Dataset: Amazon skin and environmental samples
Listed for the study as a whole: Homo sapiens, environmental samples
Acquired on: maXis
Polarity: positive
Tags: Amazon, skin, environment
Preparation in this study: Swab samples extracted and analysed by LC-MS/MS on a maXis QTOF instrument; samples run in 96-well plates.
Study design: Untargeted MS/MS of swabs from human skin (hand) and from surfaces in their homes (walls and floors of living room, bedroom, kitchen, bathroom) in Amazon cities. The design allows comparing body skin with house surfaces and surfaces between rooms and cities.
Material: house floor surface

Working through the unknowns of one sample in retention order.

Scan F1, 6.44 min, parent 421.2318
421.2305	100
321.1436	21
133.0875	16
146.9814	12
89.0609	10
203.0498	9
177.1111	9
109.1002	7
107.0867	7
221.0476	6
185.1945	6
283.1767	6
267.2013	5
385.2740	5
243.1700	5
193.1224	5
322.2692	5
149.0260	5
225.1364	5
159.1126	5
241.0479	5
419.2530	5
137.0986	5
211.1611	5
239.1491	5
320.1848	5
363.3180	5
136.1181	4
Best ion formula, uncertain: C18H39NaO7P+. A better scan would help confirm this.

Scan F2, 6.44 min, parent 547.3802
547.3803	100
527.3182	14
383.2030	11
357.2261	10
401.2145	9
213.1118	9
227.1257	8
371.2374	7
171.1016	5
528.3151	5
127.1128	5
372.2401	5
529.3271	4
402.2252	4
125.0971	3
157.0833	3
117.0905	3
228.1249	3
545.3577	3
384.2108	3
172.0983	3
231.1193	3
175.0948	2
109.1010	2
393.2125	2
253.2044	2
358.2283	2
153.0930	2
Best ion formula, uncertain: C27H56NaO9+. Another ion of the same compound would help confirm this.

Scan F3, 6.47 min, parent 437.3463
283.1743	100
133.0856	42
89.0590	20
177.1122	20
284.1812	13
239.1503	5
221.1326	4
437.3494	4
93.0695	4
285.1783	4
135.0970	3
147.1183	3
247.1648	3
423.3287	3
C23H49O7+; most likely C23H48O7 as [M+H]+. No structure assigned. Estimated probability 0.79.
Candidates for C23H48O7 [M+H]+, with the chance of each: CCCCCCCCCC(C)OCCOCCOCCOCCOCCOCCO (in silico) (8%); CCCCCCC(CCCC)OCCOCCOCCOCCOCCOCCO (6%); something else (86%)
Peak assignments: m/z 89.0590 C4H9O2+; m/z 93.0695 C7H9+; m/z 133.0856 C6H13O3+; m/z 177.1122 C8H17O4+; m/z 239.1503 C10H23O6+; m/z 283.1743 C12H27O7+; m/z 437.3494 C23H49O7+ precursor

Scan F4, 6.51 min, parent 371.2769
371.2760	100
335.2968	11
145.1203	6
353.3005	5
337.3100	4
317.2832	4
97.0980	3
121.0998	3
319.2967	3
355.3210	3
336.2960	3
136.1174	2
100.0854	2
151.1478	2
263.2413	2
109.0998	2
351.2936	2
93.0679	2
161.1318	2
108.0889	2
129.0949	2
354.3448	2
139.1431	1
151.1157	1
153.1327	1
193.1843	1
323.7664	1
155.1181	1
Fragments with one fitting formula: 161.1318 C12H17+, 151.1478 C11H19+. No formula scored well. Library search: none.

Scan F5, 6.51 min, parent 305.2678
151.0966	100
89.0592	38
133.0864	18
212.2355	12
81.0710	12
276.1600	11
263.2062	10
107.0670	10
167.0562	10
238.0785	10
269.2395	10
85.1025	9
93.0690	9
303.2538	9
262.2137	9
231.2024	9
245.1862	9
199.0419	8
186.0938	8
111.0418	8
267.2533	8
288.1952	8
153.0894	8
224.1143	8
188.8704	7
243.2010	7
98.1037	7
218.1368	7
C17H37O4+; most likely C17H36O4 as [M+H]+. No structure assigned. Estimated probability 0.74.
Candidates for C17H36O4 [M+H]+, with the chance of each: 2-[2-(2-undecoxyethoxy)ethoxy]ethanol, CCCCCCCCCCCOCCOCCOCCO (30%); something else (70%)
Peak assignments: m/z 93.0690 C7H9+; m/z 151.0966 C6H15O4+

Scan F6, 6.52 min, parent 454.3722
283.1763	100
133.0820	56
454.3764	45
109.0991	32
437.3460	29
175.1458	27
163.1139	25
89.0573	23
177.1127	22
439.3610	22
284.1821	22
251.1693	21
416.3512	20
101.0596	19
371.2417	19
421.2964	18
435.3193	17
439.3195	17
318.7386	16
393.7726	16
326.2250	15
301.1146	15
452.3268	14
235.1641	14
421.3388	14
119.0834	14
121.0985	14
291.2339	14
Best ion formula, uncertain: C23H52NO7+. A better scan would help confirm this. Some main peaks are unassigned, so the spectrum may be mixed.

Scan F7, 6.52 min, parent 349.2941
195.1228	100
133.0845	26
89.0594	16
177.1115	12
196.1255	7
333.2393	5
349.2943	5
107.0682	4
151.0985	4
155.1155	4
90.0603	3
C19H41O5+; most likely C19H40O5 as [M+H]+. No structure assigned. A better scan would help confirm this. Estimated probability 0.74.
Candidates for C19H40O5 [M+H]+, with the chance of each: 2-[2-[2-(2-undecoxyethoxy)ethoxy]ethoxy]ethanol, CCCCCCCCCCCOCCOCCOCCOCCO (30%); 2-[2-[2-[2-(3-methyldecoxy)ethoxy]ethoxy]ethoxy]ethanol, CCCCCCCC(C)CCOCCOCCOCCOCCO (6%); 2-[2-[2-[2-(2-methyldecoxy)ethoxy]ethoxy]ethoxy]ethanol, CCCCCCCCC(C)COCCOCCOCCOCCO (4%); 2-[2-[2-(2-undecan-5-yloxyethoxy)ethoxy]ethoxy]ethanol, CCCCCCC(CCCC)OCCOCCOCCOCCO (3%); 2-[2-[2-[2-(4-methyldecoxy)ethoxy]ethoxy]ethoxy]ethanol, CCCCCCC(C)CCCOCCOCCOCCOCCO (3%); something else (54%)
Peak assignments: m/z 195.1228 C8H19O5+; m/z 349.2943 C19H41O5+ precursor

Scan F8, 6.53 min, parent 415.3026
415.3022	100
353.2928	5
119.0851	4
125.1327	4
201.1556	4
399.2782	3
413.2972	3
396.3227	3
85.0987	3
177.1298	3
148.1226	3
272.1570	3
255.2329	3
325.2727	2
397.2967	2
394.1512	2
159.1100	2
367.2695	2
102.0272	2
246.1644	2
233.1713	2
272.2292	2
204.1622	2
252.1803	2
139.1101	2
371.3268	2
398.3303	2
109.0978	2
The ion is C21H44NaO6+. Another ion of the same compound would help confirm this.

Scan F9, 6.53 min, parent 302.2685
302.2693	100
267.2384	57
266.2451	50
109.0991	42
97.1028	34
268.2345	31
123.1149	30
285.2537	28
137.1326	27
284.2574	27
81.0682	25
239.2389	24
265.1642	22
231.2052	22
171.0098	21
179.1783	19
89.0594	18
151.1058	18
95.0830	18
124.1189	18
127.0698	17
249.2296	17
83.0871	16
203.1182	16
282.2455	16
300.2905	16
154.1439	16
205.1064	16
Best ion formula, uncertain: C17H36NO3+. Some main peaks are unassigned, so the spectrum may be mixed.

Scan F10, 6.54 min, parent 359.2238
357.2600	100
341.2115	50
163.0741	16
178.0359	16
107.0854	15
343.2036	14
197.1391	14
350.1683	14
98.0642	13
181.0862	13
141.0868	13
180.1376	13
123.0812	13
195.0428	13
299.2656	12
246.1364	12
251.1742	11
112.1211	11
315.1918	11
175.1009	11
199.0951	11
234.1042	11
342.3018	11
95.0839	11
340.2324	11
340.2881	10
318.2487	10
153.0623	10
Best ion formula, uncertain: C22H31O4+. A better scan would help confirm this. Some main peaks are unassigned, so the spectrum may be mixed.

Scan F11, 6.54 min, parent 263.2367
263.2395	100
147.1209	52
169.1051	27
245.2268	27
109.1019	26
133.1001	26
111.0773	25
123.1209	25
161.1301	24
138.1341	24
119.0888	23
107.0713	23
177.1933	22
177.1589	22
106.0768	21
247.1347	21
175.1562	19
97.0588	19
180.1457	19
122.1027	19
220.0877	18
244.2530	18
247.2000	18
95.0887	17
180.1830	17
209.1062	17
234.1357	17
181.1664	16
Mass differences fit H2O to 245.2268. Fragments with one fitting formula: 109.1019 C8H13+. No formula scored well. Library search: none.

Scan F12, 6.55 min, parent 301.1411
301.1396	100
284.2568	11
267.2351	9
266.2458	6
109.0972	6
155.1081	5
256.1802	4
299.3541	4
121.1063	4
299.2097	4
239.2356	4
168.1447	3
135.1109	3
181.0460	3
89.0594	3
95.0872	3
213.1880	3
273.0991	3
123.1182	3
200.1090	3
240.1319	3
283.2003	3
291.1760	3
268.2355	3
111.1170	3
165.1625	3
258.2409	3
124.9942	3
The ion is C16H22NaO4+. Another ion of the same compound would help confirm this.

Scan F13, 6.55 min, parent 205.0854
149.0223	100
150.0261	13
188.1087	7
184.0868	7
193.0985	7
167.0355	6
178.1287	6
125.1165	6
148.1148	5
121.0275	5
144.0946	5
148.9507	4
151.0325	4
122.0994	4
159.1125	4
Best ion formula, uncertain: C12H13O3+. Estimated probability 0.71.
Peak assignments: m/z 121.0275 C7H5O2+ (C5H8O lost); m/z 149.0223 C8H5O3+ (C4H8 lost)

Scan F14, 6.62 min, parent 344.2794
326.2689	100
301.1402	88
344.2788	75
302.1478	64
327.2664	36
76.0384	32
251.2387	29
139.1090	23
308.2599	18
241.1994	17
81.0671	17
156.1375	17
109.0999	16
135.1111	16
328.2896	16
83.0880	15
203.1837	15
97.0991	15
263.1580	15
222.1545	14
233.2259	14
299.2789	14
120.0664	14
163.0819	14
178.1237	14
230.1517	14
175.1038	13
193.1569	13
The ion is C19H38NO4+. Some main peaks are unassigned, so the spectrum may be mixed.

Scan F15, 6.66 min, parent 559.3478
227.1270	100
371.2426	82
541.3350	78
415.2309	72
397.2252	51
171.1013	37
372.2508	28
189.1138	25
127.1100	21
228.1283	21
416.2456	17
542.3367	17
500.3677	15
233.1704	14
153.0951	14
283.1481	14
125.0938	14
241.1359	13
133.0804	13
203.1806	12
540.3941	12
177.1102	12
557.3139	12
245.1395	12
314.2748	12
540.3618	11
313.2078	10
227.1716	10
Best ion formula, uncertain: C29H51O10+.
Peak assignments: m/z 171.1013 C9H15O3+; m/z 203.1806 C15H23+; m/z 227.1270 C12H19O4+; m/z 245.1395 C12H21O5+; m/z 283.1481 C22H19+; m/z 371.2426 C20H35O6+; m/z 415.2309 C21H35O8+; m/z 541.3350 C29H49O9+ (H2O lost)

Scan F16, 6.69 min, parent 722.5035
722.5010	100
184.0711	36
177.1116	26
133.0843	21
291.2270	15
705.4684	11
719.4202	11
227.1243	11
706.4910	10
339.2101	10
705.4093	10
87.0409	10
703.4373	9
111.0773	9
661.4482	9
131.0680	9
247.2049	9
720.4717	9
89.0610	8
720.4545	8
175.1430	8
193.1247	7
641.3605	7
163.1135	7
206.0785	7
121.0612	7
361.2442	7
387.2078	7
No formula scored well. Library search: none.

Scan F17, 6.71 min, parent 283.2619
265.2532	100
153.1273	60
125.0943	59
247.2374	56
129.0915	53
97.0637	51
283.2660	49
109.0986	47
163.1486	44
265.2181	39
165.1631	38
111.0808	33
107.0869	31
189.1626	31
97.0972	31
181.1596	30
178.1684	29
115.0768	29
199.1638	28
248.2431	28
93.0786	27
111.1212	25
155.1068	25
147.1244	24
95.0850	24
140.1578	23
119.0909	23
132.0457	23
Best ion formula, uncertain: C18H35O2+. Some main peaks are unassigned, so the spectrum may be mixed.

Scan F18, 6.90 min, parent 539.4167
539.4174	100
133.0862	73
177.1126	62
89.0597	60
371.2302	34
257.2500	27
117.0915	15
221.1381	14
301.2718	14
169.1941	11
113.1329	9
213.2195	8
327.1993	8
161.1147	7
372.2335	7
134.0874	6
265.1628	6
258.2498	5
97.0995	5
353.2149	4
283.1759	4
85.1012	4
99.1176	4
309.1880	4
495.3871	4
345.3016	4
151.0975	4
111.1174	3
Tentatively Octaethylene glycol monododecyl ether, CCCCCCCCCCCCOCCOCCOCCOCCOCCOCCOCCOCCO or a related isomer (C28H58O9, [M+H]+). Estimated probability 0.50.
Candidates for C28H58O9 [M+H]+, with the chance of each: Octaethylene glycol monododecyl ether, CCCCCCCCCCCCOCCOCCOCCOCCOCCOCCOCCOCCO (50%); something else (50%)
Peak assignments: m/z 85.1012 C6H13+; m/z 89.0597 C4H9O2+; m/z 99.1176 C7H15+; m/z 111.1174 C8H15+; m/z 113.1329 C8H17+; m/z 117.0915 C6H13O2+; m/z 133.0862 C6H13O3+; m/z 151.0975 C6H15O4+; m/z 169.1941 C12H25+; m/z 177.1126 C8H17O4+; m/z 221.1381 C10H21O5+; m/z 283.1759 C12H27O7+; m/z 301.2718 C18H37O3+; m/z 327.1993 C14H31O8+; m/z 345.3016 C20H41O4+; m/z 353.2149 C16H33O8+; m/z 495.3871 C26H55O8+ (C2H4O lost); m/z 539.4174 C28H59O9+ precursor

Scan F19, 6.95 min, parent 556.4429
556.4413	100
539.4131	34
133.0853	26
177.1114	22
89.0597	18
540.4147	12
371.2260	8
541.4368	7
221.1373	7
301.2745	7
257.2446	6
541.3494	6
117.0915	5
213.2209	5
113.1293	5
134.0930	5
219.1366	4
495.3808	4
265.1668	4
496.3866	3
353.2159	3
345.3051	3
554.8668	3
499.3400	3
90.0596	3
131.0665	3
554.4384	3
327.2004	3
Tentatively Octaethylene glycol monododecyl ether, CCCCCCCCCCCCOCCOCCOCCOCCOCCOCCOCCOCCO or a related isomer (C28H58O9, [M+NH4]+). Estimated probability 0.59.
Candidates for C28H58O9 [M+NH4]+, with the chance of each: Octaethylene glycol monododecyl ether, CCCCCCCCCCCCOCCOCCOCCOCCOCCOCCOCCOCCO (59%); something else (41%)
Peak assignments: m/z 89.0597 C4H9O2+; m/z 117.0915 C6H13O2+; m/z 133.0853 C6H13O3+; m/z 177.1114 C8H17O4+; m/z 213.2209 C14H29O+; m/z 219.1366 C14H19O2+; m/z 221.1373 C10H21O5+; m/z 265.1668 C15H23NO3+•; m/z 301.2745 C18H37O3+; m/z 327.2004 C14H31O8+; m/z 371.2260 C16H35O9+; m/z 496.3866 C25H54NO8+ (C3H8O lost); m/z 539.4131 C28H59O9+ (NH3 lost)
